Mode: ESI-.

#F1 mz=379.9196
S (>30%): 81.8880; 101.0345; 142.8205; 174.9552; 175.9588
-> Likely inorganic or metal-containing ion. (p = 0.65) The spectrum may be mixed. tR 12.4 min. Energy setting: 35.

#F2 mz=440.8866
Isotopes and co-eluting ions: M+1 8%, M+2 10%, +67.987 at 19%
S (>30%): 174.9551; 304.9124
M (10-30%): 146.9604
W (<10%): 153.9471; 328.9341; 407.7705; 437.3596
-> Likely inorganic or metal-containing ion. A better scan would help confirm this. (p = 0.78). tR 12.4 min. Energy setting: 35.

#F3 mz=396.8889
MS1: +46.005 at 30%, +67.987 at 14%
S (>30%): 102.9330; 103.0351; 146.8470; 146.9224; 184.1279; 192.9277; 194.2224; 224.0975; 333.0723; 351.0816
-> Likely inorganic or metal-containing ion. (p = 0.80). tR 12.4 min. Energy setting: 35.

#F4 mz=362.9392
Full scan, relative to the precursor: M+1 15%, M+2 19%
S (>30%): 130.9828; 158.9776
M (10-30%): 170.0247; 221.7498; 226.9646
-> Likely inorganic or metal-containing ion. (p = 0.65). tR 12.4 min. Energy setting: 35.

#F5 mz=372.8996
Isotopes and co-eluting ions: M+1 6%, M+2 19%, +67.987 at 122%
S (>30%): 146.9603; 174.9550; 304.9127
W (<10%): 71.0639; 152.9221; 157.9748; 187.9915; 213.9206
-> Likely inorganic or metal-containing ion. (p = 0.80). tR 12.4 min. Energy setting: 35.

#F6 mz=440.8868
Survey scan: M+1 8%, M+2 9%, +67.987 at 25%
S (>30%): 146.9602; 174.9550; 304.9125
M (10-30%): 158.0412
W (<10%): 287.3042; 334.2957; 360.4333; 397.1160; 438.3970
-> Likely inorganic or metal-containing ion. A better scan would help confirm this. (p = 0.78). tR 12.4 min. Energy setting: 35.

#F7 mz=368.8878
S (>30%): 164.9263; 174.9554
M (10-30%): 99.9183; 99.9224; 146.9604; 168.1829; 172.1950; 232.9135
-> Likely inorganic or metal-containing ion. (p = 0.80) The spectrum may be mixed. tR 12.5 min. Energy setting: 35.

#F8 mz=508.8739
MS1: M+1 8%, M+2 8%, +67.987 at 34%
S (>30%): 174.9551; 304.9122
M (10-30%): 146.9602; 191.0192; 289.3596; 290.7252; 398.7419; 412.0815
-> Likely inorganic or metal-containing ion. (p = 0.80). tR 12.5 min. Energy setting: 35.

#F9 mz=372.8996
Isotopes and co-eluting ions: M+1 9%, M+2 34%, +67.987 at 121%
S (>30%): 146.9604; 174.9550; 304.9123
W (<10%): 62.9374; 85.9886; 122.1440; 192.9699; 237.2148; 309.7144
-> Likely inorganic or metal-containing ion. (p = 0.80). tR 12.5 min. Energy setting: 35.

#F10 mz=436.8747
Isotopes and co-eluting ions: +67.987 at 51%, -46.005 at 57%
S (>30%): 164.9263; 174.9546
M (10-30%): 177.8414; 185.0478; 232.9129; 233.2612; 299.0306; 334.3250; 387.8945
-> Likely inorganic or metal-containing ion. (p = 0.65). tR 12.5 min. Energy setting: 35.

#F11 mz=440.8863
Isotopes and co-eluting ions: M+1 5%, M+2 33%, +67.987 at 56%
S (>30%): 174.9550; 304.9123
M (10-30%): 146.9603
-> Likely inorganic or metal-containing ion. A better scan would help confirm this. (p = 0.78). tR 12.5 min. Energy setting: 35.

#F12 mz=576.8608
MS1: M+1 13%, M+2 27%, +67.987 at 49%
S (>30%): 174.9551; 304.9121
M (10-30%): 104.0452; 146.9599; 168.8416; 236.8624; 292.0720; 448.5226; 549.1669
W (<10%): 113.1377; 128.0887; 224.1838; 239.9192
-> Likely inorganic or metal-containing ion. (p = 0.80). tR 12.5 min. Energy setting: 35.

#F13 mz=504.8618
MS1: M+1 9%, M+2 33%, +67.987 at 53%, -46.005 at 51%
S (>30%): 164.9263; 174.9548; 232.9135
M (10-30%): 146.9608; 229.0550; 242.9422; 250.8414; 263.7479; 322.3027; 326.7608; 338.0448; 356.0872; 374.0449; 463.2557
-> Likely inorganic or metal-containing ion. (p = 0.65). tR 12.5 min. Energy setting: 35.

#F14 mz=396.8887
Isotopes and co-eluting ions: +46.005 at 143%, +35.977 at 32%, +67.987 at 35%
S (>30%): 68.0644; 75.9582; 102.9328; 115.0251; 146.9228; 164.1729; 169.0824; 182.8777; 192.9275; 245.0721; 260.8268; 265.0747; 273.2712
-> Likely inorganic or metal-containing ion. A better scan would help confirm this. (p = 0.78). tR 12.5 min. Energy setting: 35.

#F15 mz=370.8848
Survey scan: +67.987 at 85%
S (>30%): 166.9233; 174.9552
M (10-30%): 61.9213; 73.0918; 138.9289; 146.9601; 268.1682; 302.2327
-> Likely inorganic or metal-containing ion. (p = 0.80). tR 12.5 min. Energy setting: 35.

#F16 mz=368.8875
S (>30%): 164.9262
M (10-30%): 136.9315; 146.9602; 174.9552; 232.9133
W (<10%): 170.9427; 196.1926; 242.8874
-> Likely inorganic or metal-containing ion. (p = 0.80) The spectrum may be mixed. tR 12.5 min. Energy setting: 35.

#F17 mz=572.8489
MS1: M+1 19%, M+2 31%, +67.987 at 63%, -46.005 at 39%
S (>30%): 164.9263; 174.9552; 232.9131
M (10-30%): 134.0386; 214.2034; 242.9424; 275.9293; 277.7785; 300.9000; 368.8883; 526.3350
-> Likely inorganic or metal-containing ion. (p = 0.80). tR 12.5 min. Energy setting: 35.

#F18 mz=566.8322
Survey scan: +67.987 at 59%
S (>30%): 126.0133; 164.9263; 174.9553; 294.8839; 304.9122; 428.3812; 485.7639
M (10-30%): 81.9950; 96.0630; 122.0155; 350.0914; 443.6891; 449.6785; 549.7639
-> Likely inorganic or metal-containing ion. (p = 0.65). tR 12.5 min. Energy setting: 35.

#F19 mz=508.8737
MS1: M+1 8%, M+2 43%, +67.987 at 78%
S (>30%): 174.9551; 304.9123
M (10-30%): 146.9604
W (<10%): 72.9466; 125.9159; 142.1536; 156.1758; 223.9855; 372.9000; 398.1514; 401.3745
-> Likely inorganic or metal-containing ion. (p = 0.80). tR 12.5 min. Energy setting: 35.

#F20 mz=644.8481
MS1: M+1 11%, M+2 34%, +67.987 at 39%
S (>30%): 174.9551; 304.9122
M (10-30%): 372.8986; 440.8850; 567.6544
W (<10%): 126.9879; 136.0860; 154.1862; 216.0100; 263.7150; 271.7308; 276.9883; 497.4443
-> Likely inorganic or metal-containing ion. (p = 0.80). tR 12.5 min. Energy setting: 35.

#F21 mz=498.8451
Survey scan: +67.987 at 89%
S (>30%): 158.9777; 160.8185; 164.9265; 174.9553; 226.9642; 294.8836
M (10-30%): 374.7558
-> Likely inorganic or metal-containing ion. (p = 0.80). tR 12.5 min. Energy setting: 35.

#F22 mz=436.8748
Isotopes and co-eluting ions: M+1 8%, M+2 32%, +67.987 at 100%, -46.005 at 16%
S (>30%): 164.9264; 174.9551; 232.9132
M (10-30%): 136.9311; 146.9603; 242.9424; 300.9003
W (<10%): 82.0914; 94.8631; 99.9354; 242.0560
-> Likely inorganic or metal-containing ion. (p = 0.80). tR 12.5 min. Energy setting: 35.

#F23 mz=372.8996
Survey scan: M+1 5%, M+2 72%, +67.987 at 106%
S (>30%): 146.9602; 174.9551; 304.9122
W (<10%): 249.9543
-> Likely inorganic or metal-containing ion. (p = 0.80). tR 12.5 min. Energy setting: 35.

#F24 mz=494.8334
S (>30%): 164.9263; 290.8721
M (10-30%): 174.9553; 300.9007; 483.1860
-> Likely inorganic or metal-containing ion. (p = 0.80) The spectrum may be mixed. tR 12.5 min. Energy setting: 35.

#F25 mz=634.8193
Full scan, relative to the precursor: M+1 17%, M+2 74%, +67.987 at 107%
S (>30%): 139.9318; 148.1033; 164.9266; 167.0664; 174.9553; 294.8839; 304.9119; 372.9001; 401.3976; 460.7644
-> Likely inorganic or metal-containing ion. (p = 0.80). tR 12.5 min. Energy setting: 35.

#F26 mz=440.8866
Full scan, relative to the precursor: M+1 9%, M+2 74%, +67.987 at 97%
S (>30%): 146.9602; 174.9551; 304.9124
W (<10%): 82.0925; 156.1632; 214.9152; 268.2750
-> Likely inorganic or metal-containing ion. A better scan would help confirm this. (p = 0.78). tR 12.5 min. Energy setting: 35.

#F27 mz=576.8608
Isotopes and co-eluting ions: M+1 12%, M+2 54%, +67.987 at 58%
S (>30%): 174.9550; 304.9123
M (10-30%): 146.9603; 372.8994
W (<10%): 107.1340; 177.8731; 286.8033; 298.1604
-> Likely inorganic or metal-containing ion. (p = 0.80). tR 12.5 min. Energy setting: 35.

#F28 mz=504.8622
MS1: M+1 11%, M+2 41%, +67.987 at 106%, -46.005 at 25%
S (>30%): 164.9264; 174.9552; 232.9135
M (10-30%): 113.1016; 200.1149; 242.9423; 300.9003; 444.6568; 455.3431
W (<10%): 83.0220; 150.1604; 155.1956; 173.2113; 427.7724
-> Likely inorganic or metal-containing ion. (p = 0.80). tR 12.5 min. Energy setting: 35.

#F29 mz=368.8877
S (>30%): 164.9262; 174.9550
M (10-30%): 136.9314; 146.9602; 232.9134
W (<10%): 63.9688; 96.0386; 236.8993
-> Likely inorganic or metal-containing ion. (p = 0.80) The spectrum may be mixed. tR 12.6 min. Energy setting: 35.

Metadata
Source: Homo sapiens
Mass spectrometer: Obitrap ID-X Tribrid
Clinical group: deceased body donor
Decomposition stage: Fresh
Material: tibial bone
Time: 2-10 days (fresh, pre-placement)
Method: HILIC, negative ESI, metabolomics
Data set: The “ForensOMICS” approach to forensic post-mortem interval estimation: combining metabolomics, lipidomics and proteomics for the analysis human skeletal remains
